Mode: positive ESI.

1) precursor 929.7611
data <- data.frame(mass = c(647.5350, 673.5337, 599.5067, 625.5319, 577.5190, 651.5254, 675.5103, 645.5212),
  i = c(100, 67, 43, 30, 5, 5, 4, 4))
The ion is C59H102NaO6+. This scan alone may not settle the call. It comes off at 27.7 min.

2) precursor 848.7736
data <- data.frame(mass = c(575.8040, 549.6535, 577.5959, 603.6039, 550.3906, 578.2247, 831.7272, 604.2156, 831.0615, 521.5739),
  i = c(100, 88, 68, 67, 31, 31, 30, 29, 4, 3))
Best ion formula, uncertain: C53H102NO6+. It comes off at 27.8 min.

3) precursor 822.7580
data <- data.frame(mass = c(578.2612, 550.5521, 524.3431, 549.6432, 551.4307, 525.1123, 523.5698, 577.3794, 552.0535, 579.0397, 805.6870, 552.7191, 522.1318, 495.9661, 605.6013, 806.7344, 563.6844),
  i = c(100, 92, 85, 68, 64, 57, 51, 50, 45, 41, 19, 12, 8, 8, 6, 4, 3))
Best ion formula, uncertain: C51H100NO6+. Much of the strong signal is not assigned to this ion. It comes off at 27.8 min.

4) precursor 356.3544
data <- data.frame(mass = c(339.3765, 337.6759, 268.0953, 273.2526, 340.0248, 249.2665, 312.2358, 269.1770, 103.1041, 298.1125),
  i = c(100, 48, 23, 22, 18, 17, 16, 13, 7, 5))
Best ion formula, uncertain: C22H46NO2+. It comes off at 27.8 min.

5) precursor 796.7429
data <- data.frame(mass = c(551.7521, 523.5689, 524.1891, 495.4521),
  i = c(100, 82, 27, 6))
Best ion formula, uncertain: C49H98NO6+. This scan alone may not settle the call. Much of the strong signal is not assigned to this ion. It comes off at 27.8 min.

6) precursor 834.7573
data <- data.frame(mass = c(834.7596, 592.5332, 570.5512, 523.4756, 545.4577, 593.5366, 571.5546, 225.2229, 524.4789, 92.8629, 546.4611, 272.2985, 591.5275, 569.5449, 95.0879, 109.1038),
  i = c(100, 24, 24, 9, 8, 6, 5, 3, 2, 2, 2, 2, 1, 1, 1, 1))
Best ion formula, uncertain: C52H100NO6+. This scan alone may not settle the call. It comes off at 27.8 min.

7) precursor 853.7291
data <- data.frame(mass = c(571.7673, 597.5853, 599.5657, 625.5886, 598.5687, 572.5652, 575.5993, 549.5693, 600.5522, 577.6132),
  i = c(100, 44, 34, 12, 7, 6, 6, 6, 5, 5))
The ion is C53H98NaO6+. This scan alone may not settle the call. It comes off at 27.9 min.

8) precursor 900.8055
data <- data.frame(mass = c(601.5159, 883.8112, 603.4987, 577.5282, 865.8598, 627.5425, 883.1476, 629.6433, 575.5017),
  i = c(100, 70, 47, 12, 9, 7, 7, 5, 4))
The ion is C57H106NO6+. It comes off at 27.9 min.

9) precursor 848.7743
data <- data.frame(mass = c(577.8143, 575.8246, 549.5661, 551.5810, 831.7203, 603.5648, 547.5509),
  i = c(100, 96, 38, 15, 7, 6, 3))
The ion is C53H102NO6+. This scan alone may not settle the call. Much of the strong signal is not assigned to this ion. It comes off at 27.9 min.

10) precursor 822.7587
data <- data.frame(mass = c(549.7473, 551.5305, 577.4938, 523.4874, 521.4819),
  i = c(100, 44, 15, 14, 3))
Best ion formula, uncertain: C51H100NO6+. It comes off at 27.9 min.

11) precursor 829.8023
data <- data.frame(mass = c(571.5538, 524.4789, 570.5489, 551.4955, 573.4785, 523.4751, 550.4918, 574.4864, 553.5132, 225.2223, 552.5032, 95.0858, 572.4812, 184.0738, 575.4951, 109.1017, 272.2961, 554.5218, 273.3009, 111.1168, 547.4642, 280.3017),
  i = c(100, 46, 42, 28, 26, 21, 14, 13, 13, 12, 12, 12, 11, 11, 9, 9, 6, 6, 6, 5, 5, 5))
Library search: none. No confident formula. Low-mass fragments fit 109.1017 C8H13+, 95.0858 C7H11+. It comes off at 27.9 min.

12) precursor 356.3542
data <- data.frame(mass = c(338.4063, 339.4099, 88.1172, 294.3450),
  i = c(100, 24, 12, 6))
The ion is C22H46NO2+. Much of the strong signal is not assigned to this ion. It comes off at 27.9 min.

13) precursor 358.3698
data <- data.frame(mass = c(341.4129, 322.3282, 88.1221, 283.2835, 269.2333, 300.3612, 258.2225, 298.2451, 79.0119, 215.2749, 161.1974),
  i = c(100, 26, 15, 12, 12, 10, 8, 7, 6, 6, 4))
Best ion formula, uncertain: C22H48NO2+. It comes off at 28.0 min.

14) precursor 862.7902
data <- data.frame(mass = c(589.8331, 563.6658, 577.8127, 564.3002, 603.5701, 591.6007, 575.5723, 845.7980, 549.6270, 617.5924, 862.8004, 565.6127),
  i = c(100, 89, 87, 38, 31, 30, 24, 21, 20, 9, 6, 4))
Best ion formula, uncertain: C54H104NO6+. This scan alone may not settle the call. Much of the strong signal is not assigned to this ion. It comes off at 28.0 min.

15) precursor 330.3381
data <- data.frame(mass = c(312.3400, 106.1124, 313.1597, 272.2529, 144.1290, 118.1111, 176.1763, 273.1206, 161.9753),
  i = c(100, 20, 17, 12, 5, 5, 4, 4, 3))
Best ion formula, uncertain: C20H44NO2+. Much of the strong signal is not assigned to this ion. It comes off at 28.0 min.

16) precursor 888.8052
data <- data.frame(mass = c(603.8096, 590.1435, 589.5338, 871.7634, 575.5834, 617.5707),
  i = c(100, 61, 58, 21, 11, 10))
Best ion formula, uncertain: C56H106NO6+. Much of the strong signal is not assigned to this ion. It comes off at 28.0 min.

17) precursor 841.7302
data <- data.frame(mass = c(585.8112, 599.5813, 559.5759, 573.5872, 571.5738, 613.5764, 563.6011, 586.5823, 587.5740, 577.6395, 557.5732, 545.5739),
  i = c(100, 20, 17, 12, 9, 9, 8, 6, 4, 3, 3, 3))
The ion is C52H98NaO6+. This scan alone may not settle the call. Much of the strong signal is not assigned to this ion. It comes off at 28.1 min.

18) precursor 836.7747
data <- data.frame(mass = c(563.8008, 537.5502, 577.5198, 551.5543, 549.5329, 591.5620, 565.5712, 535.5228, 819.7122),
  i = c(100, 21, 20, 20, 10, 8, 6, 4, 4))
Best ion formula, uncertain: C52H102NO6+. Much of the strong signal is not assigned to this ion. It comes off at 28.1 min.

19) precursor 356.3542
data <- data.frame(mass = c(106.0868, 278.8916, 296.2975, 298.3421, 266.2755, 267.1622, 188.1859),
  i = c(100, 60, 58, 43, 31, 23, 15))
The ion is C22H46NO2+. It comes off at 28.1 min.

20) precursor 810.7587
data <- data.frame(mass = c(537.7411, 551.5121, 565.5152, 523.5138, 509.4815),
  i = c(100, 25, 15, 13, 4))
The ion is C50H100NO6+. It comes off at 28.1 min.

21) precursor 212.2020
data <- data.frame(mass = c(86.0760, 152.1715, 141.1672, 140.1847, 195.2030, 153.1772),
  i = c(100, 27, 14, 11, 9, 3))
Best ion formula, uncertain: C13H26NO+. Much of the strong signal is not assigned to this ion. It comes off at 28.1 min.

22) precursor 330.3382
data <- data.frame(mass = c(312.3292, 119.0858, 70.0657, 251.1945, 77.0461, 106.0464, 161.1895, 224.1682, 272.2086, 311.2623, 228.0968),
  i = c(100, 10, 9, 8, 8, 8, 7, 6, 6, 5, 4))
The ion is C20H44NO2+. It comes off at 28.2 min.

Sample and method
Sample origin: Homo sapiens
MS platform: LTQ Orbitrap Velos
Treatment: GFP plasmid
Time: 48 h
Strain: HEK293T
Material: cells
Dataset: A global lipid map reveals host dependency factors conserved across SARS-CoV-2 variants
